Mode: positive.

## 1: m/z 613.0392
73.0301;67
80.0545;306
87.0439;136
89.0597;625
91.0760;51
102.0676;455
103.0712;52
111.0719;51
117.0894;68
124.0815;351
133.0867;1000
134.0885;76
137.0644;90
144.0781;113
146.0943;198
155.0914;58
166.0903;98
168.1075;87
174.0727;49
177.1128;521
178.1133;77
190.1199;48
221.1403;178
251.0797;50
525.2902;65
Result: Low-mass fragments fit 133.0867 C6H13O3+, 91.0760 C4H11O2+, 89.0597 C4H9O2+, 87.0439 C4H7O2+. Possible markers: 133.0867 (polyethylene glycol unit), 89.0597 (polyethylene glycol unit). Retention time: 330 s.

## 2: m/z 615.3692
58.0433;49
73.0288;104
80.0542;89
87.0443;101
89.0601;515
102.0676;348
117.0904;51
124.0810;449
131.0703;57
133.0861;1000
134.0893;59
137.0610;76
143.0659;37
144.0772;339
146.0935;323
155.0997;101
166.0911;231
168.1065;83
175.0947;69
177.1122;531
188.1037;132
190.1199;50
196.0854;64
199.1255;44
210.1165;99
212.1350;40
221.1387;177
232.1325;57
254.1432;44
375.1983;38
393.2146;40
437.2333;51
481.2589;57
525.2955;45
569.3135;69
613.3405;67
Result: Low-mass fragments fit 89.0601 C4H9O2+, 87.0443 C4H7O2+, 73.0288 C3H5O2+. Possible markers: 89.0601 (polyethylene glycol unit). Retention time: 328 s.

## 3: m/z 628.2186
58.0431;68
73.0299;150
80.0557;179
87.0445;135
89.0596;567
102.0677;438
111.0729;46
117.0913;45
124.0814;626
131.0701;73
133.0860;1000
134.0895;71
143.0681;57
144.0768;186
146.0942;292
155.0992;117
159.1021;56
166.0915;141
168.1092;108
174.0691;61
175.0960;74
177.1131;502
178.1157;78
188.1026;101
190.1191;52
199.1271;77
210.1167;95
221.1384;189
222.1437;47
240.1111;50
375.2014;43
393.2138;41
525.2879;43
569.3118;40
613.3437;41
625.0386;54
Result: Low-mass fragments fit 159.1021 C8H15O3+, 144.0768 C5H10N3O2+, 89.0596 C4H9O2+, 87.0445 C4H7O2+. Possible markers: 89.0596 (polyethylene glycol unit). Retention time: 330 s.

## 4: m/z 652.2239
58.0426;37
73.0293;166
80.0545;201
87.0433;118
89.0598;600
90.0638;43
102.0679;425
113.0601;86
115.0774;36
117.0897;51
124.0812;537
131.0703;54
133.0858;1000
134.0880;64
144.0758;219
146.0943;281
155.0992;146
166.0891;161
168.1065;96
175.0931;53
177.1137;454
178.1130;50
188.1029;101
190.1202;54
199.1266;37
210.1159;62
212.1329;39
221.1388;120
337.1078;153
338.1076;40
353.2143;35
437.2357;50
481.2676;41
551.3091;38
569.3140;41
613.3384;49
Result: Low-mass fragments fit 113.0601 C6H9O2+, 89.0598 C4H9O2+, 87.0433 C4H7O2+, 73.0293 C3H5O2+. Possible markers: 89.0598 (polyethylene glycol unit). Retention time: 331 s.

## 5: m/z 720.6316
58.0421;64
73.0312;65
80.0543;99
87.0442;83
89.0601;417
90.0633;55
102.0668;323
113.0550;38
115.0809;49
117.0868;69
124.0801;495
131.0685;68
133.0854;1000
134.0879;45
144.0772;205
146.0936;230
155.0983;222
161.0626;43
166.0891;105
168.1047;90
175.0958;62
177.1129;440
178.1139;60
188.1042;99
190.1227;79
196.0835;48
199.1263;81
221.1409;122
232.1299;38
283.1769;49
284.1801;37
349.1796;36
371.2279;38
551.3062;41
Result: Low-mass fragments fit 89.0601 C4H9O2+, 87.0442 C4H7O2+. Possible markers: 89.0601 (polyethylene glycol unit). Retention time: 328 s.

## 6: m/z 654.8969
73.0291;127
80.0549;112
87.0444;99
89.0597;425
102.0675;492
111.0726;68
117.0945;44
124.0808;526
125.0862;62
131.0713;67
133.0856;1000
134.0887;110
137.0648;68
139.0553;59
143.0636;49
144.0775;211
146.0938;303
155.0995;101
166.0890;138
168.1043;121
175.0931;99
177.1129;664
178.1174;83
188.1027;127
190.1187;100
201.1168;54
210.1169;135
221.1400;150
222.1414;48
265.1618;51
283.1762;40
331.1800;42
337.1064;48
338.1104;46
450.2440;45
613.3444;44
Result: Low-mass fragments fit 139.0553 C11H7+, 131.0713 C6H11O3+, 89.0597 C4H9O2+, 87.0444 C4H7O2+, 73.0291 C3H5O2+. Possible markers: 89.0597 (polyethylene glycol unit). Retention time: 331 s.

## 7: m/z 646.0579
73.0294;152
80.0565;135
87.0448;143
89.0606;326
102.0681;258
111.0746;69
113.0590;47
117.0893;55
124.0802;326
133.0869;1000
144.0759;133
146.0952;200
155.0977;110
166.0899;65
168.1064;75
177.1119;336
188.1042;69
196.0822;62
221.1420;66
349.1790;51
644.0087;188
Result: Low-mass fragments fit 133.0869 C6H13O3+, 89.0606 C4H9O2+, 87.0448 C4H7O2+, 73.0294 C3H5O2+. Possible markers: 133.0869 (polyethylene glycol unit), 89.0606 (polyethylene glycol unit). Retention time: 332 s.

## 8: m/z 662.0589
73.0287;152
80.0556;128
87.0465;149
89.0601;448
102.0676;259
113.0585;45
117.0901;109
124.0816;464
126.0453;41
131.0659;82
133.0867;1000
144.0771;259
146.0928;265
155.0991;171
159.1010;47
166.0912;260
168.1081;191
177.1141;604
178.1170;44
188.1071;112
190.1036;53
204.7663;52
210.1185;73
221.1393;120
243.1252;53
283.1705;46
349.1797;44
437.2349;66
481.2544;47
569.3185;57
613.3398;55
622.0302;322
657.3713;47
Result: Low-mass fragments fit 133.0867 C6H13O3+, 89.0601 C4H9O2+, 73.0287 C3H5O2+. Possible markers: 133.0867 (polyethylene glycol unit), 89.0601 (polyethylene glycol unit). Retention time: 331 s.

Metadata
Source given for the study: food metagenome
Instrument: maXis
Setting: solid material, frozen
Method: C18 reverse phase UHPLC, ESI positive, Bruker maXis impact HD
Food category: food_source_plant
Extract: ethanol-water (19:1)
Material: Marmalade_all_flavors
Dataset: GFOP - Food - Beverage - Data set 1
